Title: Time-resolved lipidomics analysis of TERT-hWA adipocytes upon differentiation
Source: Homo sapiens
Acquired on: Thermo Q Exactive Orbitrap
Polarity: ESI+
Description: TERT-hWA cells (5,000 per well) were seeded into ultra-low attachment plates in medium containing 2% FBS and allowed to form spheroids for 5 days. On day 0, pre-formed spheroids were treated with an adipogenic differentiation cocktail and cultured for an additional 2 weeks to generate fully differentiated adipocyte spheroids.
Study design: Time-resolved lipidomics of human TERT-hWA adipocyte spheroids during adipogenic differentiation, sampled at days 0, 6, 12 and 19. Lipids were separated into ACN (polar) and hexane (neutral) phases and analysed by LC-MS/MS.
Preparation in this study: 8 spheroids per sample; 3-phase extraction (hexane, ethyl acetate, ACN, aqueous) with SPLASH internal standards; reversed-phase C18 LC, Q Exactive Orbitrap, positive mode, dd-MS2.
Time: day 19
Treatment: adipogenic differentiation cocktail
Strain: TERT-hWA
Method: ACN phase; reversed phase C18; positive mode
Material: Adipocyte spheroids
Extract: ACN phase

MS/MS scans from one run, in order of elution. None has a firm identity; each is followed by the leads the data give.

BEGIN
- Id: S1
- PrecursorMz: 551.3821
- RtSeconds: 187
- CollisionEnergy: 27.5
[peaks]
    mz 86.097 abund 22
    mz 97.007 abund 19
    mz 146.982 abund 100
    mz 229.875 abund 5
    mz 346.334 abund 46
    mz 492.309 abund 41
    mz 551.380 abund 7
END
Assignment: Precursor loses C3H9N to 492.309. Small ions: 86.097 C5H12N+. Often a marker: 86.097 (leucine or isoleucine immonium); isomers are possible.

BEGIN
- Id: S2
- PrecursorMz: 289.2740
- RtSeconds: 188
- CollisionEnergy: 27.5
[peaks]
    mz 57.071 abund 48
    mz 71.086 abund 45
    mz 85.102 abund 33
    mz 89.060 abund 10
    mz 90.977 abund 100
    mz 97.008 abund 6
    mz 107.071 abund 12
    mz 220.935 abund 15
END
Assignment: Ion C17H37O3+, likely [M+H]+ of C17H36O3; structure open. The spectrum may be mixed.
Chance of each structure for C17H36O3 [M+H]+: 0.30 2-(2-tridecoxyethoxy)ethanol, CCCCCCCCCCCCCOCCOCCO | 0.04 2-[2-(11-methyldodecoxy)ethoxy]ethanol, CC(C)CCCCCCCCCCOCCOCCO | 0.66 not listed
Peak formulas, by exact mass: 107.071: C4H11O3+ | 85.102: C6H13+ | 71.086: C5H11+ | 57.071: C4H9+

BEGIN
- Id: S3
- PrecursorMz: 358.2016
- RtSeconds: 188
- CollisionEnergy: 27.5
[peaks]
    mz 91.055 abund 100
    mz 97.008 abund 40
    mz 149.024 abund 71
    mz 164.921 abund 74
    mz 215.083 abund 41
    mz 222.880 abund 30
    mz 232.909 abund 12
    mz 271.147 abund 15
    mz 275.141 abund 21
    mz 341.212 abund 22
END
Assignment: Best ion formula, uncertain: C21H28NO4+. This spectrum alone may not be enough to confirm it. Much of the strong signal is not assigned to this ion.

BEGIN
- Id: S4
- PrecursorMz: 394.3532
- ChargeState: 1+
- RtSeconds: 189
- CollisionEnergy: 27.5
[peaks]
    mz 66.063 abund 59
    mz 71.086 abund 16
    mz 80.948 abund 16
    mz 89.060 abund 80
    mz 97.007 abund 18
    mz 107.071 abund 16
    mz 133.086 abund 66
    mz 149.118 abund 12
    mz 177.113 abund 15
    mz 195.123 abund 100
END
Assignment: Ion C21H48NO5+, likely [M+NH4]+ of C21H44O5; structure open.
Chance of each structure for C21H44O5 [M+NH4]+: 0.23 2-[2-[2-(2-tridecoxyethoxy)ethoxy]ethoxy]ethanol, CCCCCCCCCCCCCOCCOCCOCCOCCO | 0.04 CCCCCCCCCCCC(C)OCCOCCOCCOCCO (in silico) | 0.73 not listed
Peak formulas, by exact mass: 195.123: C8H19O5+ | 149.118: C7H17O3+ | 107.071: C4H11O3+ | 71.086: C5H11+

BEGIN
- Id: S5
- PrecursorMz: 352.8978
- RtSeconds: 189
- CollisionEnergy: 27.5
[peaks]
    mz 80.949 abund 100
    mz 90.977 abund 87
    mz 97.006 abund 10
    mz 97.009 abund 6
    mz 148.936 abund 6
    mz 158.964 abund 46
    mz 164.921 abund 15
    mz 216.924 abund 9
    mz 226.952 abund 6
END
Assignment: Reads as inorganic or metal-containing ion.

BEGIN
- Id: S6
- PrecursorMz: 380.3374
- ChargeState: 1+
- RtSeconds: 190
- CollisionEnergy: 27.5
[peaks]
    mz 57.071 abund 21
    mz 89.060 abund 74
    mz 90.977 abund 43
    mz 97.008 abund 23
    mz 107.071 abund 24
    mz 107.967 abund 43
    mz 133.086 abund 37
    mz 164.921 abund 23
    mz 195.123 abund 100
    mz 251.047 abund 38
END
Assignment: Likely 3,6,9,12-Tetraoxatetracosan-1-ol, CCCCCCCCCCCCOCCOCCOCCOCCO or a close isomer (C20H42O5, [M+NH4]+). This scan alone may not settle the call.
Chance of each structure for C20H42O5 [M+NH4]+: 0.75 3,6,9,12-Tetraoxatetracosan-1-ol, CCCCCCCCCCCCOCCOCCOCCOCCO | 0.04 2-[2-[2-[2-(5-methylundecoxy)ethoxy]ethoxy]ethoxy]ethanol, CCCCCCC(C)CCCCOCCOCCOCCOCCO | 0.21 not listed
Peak formulas, by exact mass: 195.123: C8H19O5+ | 107.071: C4H11O3+ | 57.071: C4H9+

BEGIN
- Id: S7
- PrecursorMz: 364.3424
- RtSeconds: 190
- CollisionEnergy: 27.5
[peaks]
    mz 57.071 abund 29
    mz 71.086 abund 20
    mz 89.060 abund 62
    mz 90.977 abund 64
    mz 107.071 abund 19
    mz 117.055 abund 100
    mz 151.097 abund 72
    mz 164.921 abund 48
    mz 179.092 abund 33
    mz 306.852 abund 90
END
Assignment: Best ion formula, uncertain: C20H46NO4+. This scan alone may not settle the call. The spectrum may be mixed.
Chance of each structure for C20H42O4 [M+NH4]+: 0.28 2-[2-(2-tetradecoxyethoxy)ethoxy]ethanol, CCCCCCCCCCCCCCOCCOCCOCCO | 0.72 not listed
Peak formulas, by exact mass: 151.097: C6H15O4+ | 117.055: C5H9O3+ | 107.071: C4H11O3+ | 71.086: C5H11+ | 57.071: C4H9+

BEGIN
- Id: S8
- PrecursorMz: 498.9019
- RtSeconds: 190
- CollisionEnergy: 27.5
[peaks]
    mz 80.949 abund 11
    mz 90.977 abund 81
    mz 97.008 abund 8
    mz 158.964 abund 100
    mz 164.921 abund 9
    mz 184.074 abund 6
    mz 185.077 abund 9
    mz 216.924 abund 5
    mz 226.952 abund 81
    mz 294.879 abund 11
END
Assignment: Reads as inorganic or metal-containing ion.

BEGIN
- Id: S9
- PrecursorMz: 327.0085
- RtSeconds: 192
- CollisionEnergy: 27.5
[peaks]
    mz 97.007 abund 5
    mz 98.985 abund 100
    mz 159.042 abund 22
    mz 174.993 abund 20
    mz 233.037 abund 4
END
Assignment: Best ion formula, uncertain: C9H19Cl3O4P+. The spectrum may be mixed.

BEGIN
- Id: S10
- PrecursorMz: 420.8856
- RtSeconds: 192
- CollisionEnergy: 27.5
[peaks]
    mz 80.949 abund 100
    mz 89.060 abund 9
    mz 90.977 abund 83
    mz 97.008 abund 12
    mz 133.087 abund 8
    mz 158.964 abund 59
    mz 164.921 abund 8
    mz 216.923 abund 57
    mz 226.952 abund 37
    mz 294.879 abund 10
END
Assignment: Reads as inorganic or metal-containing ion.

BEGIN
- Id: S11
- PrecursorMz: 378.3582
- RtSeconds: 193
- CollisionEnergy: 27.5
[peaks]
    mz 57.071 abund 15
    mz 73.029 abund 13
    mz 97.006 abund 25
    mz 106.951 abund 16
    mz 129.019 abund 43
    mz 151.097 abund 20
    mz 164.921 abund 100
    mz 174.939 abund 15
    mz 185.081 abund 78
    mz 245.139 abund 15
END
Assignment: Best ion formula, uncertain: C21H48NO4+.

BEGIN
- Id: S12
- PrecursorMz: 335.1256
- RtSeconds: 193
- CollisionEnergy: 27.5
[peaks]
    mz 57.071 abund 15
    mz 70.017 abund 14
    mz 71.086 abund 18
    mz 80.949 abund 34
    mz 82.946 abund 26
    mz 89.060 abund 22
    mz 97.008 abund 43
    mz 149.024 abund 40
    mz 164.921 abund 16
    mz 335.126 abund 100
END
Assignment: Composition C19H20NaO4+; not identified further. This ion alone may not settle the call.

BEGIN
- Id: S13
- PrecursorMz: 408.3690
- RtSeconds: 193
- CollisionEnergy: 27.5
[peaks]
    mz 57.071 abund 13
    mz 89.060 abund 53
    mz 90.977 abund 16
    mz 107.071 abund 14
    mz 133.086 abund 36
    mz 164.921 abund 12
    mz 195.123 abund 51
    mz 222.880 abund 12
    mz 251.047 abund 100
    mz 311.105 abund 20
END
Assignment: Best ion formula, uncertain: C22H50NO5+. The spectrum may be mixed.
Chance of each structure for C22H46O5 [M+NH4]+: 0.39 2-[2-[2-(2-tetradecoxyethoxy)ethoxy]ethoxy]ethanol, CCCCCCCCCCCCCCOCCOCCOCCOCCO | 0.03 CCCCCCCCCCCCC(C)OCCOCCOCCOCCO (in silico) | 0.58 not listed
Peak formulas, by exact mass: 195.123: C8H19O5+ | 107.071: C4H11O3+ | 57.071: C4H9+

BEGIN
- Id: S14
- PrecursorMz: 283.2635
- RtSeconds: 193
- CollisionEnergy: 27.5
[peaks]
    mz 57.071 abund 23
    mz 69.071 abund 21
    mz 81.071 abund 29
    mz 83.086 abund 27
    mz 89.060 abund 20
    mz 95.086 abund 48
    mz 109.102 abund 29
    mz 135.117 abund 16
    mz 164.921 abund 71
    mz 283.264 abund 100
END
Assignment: Ion C18H35O2+, likely [M+H]+ of C18H34O2; structure open.
Peak formulas, by exact mass: 283.264: C18H35O2+ precursor | 135.117: C10H15+ | 109.102: C8H13+ | 95.086: C7H11+ | 83.086: C6H11+ | 81.071: C6H9+ | 69.071: C5H9+ | 57.071: C4H9+

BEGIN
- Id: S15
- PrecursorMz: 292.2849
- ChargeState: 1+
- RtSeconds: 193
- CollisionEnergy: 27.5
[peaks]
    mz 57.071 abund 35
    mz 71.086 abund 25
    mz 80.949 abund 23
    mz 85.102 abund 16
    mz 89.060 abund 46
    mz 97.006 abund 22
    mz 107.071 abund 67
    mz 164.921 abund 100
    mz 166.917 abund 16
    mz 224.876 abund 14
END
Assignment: Composition C16H38NO3+; not identified further. This scan alone may not settle the call. Much of the strong signal is not assigned to this ion.

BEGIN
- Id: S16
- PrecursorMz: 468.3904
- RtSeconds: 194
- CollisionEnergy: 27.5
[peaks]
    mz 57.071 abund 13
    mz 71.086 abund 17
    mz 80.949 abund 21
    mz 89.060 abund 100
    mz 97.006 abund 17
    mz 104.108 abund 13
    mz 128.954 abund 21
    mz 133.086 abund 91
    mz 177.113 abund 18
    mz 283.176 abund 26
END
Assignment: Ion C24H54NO7+, likely [M+NH4]+ of C24H50O7; structure open. Class: Organooxygen compounds.
Chance of each structure for C24H50O7 [M+NH4]+: 0.19 Hexaethylene glycol monododecyl ether, CCCCCCCCCCCCOCCOCCOCCOCCOCCOCCO | 0.81 not listed
Peak formulas, by exact mass: 283.176: C12H27O7+ | 71.086: C5H11+ | 57.071: C4H9+

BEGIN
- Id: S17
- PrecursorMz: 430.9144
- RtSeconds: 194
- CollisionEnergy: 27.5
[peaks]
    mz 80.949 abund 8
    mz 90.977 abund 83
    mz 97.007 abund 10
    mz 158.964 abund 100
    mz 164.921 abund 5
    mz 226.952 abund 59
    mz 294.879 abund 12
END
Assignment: Probably not a sample metabolite as such: salt cluster ion, C6H6O12Na7+.

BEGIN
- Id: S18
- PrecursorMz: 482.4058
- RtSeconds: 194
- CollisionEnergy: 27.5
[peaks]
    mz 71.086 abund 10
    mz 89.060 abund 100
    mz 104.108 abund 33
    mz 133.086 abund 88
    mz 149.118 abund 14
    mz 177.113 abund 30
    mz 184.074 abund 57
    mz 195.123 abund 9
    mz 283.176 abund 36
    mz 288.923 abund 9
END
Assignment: Small ions: 149.118 C7H17O3+, 133.086 C6H13O3+, 104.108 C5H14NO+, 89.060 C4H9O2+. Often a marker: 133.086 (polyethylene glycol unit), 104.108 (choline), 89.060 (polyethylene glycol unit); isomers are possible.

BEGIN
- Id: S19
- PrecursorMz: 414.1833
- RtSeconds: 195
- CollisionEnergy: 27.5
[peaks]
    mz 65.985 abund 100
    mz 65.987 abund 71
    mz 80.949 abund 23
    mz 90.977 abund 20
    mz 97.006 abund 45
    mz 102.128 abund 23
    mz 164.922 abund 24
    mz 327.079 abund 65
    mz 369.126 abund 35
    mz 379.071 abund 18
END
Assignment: Precursor loses C2H7N to 369.126. Small ions: 102.128 C6H16N+.

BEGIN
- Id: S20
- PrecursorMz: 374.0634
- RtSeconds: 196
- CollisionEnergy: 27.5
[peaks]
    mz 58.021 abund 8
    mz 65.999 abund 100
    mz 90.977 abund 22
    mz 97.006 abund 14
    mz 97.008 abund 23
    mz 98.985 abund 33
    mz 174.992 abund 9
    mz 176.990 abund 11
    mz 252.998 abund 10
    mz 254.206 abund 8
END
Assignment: Reads as inorganic or metal-containing ion. This scan alone may not settle the call.

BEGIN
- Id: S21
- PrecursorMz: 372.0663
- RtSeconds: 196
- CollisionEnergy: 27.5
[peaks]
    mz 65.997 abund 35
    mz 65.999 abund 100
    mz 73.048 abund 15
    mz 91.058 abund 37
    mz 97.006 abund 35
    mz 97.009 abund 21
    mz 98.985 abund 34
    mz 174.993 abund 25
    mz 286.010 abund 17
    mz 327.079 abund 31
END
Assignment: Reads as inorganic or metal-containing ion. This scan alone may not settle the call. The spectrum may be mixed.

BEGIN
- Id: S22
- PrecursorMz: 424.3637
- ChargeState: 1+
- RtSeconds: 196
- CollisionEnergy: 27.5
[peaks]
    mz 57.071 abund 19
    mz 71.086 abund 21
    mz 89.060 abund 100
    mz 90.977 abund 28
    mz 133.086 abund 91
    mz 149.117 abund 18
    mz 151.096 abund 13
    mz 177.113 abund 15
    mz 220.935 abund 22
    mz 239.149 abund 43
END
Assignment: Tentatively Laureth-5, CCCCCCCCCCCCOCCOCCOCCOCCOCCO or a related isomer (C22H46O6, [M+NH4]+).
Chance of each structure for C22H46O6 [M+NH4]+: 0.59 Laureth-5, CCCCCCCCCCCCOCCOCCOCCOCCOCCO | 0.11 CCCCCCCCCCC(C)OCCOCCOCCOCCOCCO | 0.30 not listed
Peak formulas, by exact mass: 239.149: C10H23O6+ | 151.096: C6H15O4+ | 149.117: C7H17O3+ | 71.086: C5H11+ | 57.071: C4H9+

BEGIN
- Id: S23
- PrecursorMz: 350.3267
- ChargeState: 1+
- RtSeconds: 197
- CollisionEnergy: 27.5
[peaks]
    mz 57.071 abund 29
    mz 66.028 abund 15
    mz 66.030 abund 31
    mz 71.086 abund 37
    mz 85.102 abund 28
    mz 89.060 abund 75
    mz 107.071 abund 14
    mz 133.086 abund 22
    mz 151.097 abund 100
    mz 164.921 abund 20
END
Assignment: Tentatively 2-[2-(2-tridecoxyethoxy)ethoxy]ethanol, CCCCCCCCCCCCCOCCOCCOCCO or a related isomer (C19H40O4, [M+NH4]+). Class: Organooxygen compounds.
Chance of each structure for C19H40O4 [M+NH4]+: 0.55 2-[2-(2-tridecoxyethoxy)ethoxy]ethanol, CCCCCCCCCCCCCOCCOCCOCCO | 0.07 2-[2-[2-(11-methyldodecoxy)ethoxy]ethoxy]ethanol, CC(C)CCCCCCCCCCOCCOCCOCCO | 0.38 not listed
Peak formulas, by exact mass: 151.097: C6H15O4+ | 107.071: C4H11O3+ | 85.102: C6H13+ | 71.086: C5H11+ | 57.071: C4H9+

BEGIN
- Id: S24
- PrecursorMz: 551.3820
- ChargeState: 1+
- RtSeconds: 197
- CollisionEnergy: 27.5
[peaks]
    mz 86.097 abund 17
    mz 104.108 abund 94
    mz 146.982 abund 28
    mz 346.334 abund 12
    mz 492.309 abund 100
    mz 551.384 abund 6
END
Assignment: Precursor loses C3H9N to 492.309. Small ions: 104.108 C5H14NO+, 86.097 C5H12N+. Often a marker: 104.108 (choline), 86.097 (leucine or isoleucine immonium); isomers are possible.

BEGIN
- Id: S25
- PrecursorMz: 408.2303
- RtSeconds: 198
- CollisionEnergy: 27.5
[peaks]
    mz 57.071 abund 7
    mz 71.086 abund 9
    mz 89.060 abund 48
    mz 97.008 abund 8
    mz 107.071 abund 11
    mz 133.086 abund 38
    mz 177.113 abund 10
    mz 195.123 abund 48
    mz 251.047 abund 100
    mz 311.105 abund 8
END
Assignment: Small ions: 133.086 C6H13O3+, 107.071 C4H11O3+, 89.060 C4H9O2+. Often a marker: 133.086 (polyethylene glycol unit), 89.060 (polyethylene glycol unit); isomers are possible. The spectrum may be mixed.

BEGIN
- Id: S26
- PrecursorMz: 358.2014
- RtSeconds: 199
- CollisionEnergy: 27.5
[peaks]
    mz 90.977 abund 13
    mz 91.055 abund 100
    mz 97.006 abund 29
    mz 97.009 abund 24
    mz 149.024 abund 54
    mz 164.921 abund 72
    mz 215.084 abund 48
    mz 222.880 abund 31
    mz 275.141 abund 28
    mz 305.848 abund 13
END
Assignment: Best ion formula, uncertain: C21H28NO4+. This spectrum alone may not be enough to confirm it. Much of the strong signal is not assigned to this ion.

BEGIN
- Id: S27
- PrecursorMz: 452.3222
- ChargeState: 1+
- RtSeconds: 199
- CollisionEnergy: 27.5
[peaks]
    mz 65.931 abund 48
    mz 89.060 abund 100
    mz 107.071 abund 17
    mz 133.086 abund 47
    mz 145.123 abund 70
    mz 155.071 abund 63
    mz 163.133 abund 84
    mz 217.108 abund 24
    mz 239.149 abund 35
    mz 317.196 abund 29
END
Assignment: [M+NH4]+ of C22H42O8, probably Bis[2-(2-butoxyethoxy)ethyl] hexandioate, CCCCOCCOCCOC(=O)CCCCC(=O)OCCOCCOCCCC.
Chance of each structure for C22H42O8 [M+NH4]+: 0.71 Bis[2-(2-butoxyethoxy)ethyl] hexandioate, CCCCOCCOCCOC(=O)CCCCC(=O)OCCOCCOCCCC | 0.29 not listed
Peak formulas, by exact mass: 239.149: C10H23O6+ | 217.108: C10H17O5+ | 163.133: C8H19O3+ (*OCCOCCOCCCC) | 155.071: C8H11O3+ | 145.123: C8H17O2+ (*CCOCCOCCCC) | 133.086: C6H13O3+ | 107.071: C4H11O3+ | 89.060: C4H9O2+

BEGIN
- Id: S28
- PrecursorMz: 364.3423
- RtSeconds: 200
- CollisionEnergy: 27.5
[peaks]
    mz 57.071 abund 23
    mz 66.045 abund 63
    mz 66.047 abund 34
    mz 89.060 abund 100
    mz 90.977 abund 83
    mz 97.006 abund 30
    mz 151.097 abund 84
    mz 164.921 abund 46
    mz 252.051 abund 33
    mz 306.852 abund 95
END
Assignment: Tentatively 2-[2-(2-tetradecoxyethoxy)ethoxy]ethanol, CCCCCCCCCCCCCCOCCOCCOCCO or a related isomer (C20H42O4, [M+NH4]+).

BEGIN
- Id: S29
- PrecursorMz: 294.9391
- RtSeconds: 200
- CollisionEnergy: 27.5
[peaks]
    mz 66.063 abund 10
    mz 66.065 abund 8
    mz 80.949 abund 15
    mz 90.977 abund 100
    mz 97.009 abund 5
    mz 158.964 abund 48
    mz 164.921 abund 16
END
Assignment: Reads as inorganic or metal-containing ion.

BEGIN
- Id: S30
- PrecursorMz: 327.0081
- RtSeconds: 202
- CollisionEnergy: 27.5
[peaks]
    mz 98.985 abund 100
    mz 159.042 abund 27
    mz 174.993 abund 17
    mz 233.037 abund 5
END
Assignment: Best ion formula, uncertain: C9H19Cl3O4P+.

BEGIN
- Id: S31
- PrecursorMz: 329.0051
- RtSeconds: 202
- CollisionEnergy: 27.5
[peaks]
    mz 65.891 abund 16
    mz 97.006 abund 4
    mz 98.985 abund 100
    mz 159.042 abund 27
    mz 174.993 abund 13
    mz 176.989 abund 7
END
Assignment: Best ion formula, uncertain: C9H19Cl3O4P+. The selected precursor is its M+2 isotope peak.

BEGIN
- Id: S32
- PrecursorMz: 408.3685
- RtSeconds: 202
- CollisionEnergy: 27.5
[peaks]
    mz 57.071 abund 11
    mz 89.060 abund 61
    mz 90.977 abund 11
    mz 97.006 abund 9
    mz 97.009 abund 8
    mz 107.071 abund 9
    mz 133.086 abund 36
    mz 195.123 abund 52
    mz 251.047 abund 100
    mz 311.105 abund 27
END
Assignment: Best ion formula, uncertain: C22H50NO5+. The spectrum may be mixed.
Chance of each structure for C22H46O5 [M+NH4]+: 0.39 2-[2-[2-(2-tetradecoxyethoxy)ethoxy]ethoxy]ethanol, CCCCCCCCCCCCCCOCCOCCOCCOCCO | 0.03 CCCCCCCCCCCCC(C)OCCOCCOCCOCCO (in silico) | 0.58 not listed
Peak formulas, by exact mass: 195.123: C8H19O5+ | 107.071: C4H11O3+ | 57.071: C4H9+

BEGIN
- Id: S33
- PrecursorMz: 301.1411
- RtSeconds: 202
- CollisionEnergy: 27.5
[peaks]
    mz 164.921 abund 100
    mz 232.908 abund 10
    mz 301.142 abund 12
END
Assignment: Composition C16H22NaO4+; not identified further. This ion alone may not settle the call. Much of the strong signal is not assigned to this ion. The spectrum may be mixed.

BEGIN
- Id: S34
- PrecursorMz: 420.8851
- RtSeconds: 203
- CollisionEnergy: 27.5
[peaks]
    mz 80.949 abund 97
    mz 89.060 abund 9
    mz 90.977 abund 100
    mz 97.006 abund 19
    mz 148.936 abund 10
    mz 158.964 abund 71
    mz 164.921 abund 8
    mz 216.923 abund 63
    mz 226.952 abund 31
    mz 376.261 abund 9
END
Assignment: Reads as inorganic or metal-containing ion.
